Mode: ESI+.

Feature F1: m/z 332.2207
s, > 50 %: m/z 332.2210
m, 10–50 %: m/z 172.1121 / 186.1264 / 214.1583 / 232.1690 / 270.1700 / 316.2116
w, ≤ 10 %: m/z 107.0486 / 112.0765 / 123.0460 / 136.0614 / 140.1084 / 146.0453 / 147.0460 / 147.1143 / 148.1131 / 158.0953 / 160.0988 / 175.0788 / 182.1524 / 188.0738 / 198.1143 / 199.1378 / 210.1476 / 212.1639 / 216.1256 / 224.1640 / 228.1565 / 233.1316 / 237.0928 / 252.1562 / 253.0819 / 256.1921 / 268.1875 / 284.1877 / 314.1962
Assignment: Tentative composition C20H30NO3+. This scan alone may not settle the call. Retention time: 2.9 min.

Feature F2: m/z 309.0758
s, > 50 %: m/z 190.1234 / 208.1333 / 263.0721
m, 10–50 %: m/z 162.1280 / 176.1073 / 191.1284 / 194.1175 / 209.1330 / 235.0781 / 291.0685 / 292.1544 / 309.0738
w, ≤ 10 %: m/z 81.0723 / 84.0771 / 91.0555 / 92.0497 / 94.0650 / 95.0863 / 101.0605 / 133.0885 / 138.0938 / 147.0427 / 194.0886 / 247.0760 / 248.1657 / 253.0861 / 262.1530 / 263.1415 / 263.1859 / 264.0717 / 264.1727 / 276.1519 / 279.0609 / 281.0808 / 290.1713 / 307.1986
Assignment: Tentative composition C12H19Cl2N2O3+. Retention time: 3.0 min.

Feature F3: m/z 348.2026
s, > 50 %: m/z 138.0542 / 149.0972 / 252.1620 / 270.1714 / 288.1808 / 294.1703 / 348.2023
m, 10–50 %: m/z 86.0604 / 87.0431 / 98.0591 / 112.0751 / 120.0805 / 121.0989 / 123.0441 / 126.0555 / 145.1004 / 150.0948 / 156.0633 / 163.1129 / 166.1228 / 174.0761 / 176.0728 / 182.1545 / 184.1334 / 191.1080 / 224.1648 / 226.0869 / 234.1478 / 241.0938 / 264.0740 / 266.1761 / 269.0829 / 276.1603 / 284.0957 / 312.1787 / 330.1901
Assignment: Tentative composition C16H30NO7+. Retention time: 2.9 min.

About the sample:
Organism or sample type: Ceratotherium simum simum
Acquired on: maXis
Preparation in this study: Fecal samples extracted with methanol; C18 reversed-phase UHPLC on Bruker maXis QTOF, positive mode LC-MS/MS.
Run details: extract: methanol; method: C18 UHPLC, Bruker maXis QTOF, positive mode; material: feces
Data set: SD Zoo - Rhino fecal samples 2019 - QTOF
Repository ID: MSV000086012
